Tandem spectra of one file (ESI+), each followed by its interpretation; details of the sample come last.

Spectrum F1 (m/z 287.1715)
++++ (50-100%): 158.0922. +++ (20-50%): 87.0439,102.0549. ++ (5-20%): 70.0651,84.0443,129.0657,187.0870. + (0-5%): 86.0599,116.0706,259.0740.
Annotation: Low-mass fragments fit 158.0922 C6H12N3O2+, 102.0549 C4H8NO2+, 87.0439 C4H7O2+. No formula scored well. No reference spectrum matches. Elutes at 2.3 min.

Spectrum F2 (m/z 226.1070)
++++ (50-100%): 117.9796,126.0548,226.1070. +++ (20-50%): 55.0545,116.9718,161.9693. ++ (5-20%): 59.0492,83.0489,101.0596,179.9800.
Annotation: Fragments: 126.0548 C6H8NO2+, 101.0596 C5H9O2+, 59.0492 C3H7O+, 55.0545 C4H7+. Best ion formula, uncertain: C11H16NO4+. Elutes at 8.7 min.

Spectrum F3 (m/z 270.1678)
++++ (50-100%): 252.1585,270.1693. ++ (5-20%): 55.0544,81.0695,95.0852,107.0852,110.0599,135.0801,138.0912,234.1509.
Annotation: Mass differences fit H2O to 252.1585. Low-mass fragments fit 107.0852 C8H11+, 81.0695 C6H9+, 55.0544 C4H7+. No formula scored well. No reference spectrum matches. Elutes at 4.4 min.

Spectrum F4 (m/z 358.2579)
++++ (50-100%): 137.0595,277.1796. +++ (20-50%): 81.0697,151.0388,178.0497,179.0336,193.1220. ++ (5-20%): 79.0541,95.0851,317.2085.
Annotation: Fragments: 277.1796 C17H25O3+, 151.0388 C8H7O3+, 137.0595 C8H9O2+, 81.0697 C6H9+. Ion C19H36NO5+, likely [M+NH4]+ of C19H32O5; structure open. Confidence 0.88. Elutes at 7.4 min.
Ranked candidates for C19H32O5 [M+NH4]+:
  COC(=O)CCCCCCCCCCC1(OC)OC(=O)C(C)=C1C: 0.24
  something else: 0.76

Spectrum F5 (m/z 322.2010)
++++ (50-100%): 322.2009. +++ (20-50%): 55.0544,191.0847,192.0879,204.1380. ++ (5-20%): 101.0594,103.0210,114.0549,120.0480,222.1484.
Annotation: Main product ions: 222.1484 C13H20NO2+, 204.1380 C13H18NO+, 191.0847 C15H11+, 114.0549 C5H8NO2+, 101.0594 C5H9O2+, 55.0544 C4H7+. Best ion formula, uncertain: C18H28NO4+. Confidence 0.57. Elutes at 4.0 min.

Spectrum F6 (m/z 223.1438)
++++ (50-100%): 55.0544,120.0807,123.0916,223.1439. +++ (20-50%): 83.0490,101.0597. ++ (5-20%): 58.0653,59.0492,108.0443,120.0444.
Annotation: Fragments: 123.0916 C7H11N2+, 120.0807 C8H10N+, 101.0597 C5H9O2+, 83.0490 C5H7O+, 59.0492 C3H7O+, 55.0544 C4H7+. Best ion formula, uncertain: C12H19N2O2+. Confidence 0.84. Elutes at 2.3 min.

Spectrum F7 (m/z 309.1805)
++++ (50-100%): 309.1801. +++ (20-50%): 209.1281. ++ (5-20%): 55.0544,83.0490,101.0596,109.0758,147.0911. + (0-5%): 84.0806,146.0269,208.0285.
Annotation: Fragments: 209.1281 C11H17N2O2+, 101.0596 C5H9O2+, 55.0544 C4H7+. Best ion formula, uncertain: C16H25N2O4+. Confidence 0.58. Elutes at 3.6 min.

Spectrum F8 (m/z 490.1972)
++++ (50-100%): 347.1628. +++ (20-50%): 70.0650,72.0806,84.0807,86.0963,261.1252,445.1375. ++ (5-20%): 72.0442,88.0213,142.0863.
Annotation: Low-mass fragments fit 86.0963 C5H12N+, 84.0807 C5H10N+, 72.0806 C4H10N+. No formula scored well. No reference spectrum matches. Elutes at 3.5 min.

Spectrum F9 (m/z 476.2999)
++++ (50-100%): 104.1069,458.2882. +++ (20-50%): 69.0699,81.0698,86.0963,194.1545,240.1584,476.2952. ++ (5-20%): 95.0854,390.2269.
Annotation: Best ion formula, uncertain: C27H42NO6+. A better scan would help confirm this. Confidence 0.79. Elutes at 7.2 min.

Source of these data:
Species: Mus musculus
Instrument: Q Exactive
Sample: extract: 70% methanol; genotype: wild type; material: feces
Data set: BAAT knockout mouse metabolome
Keywords: Mouse, bile acid, BAAT
Repository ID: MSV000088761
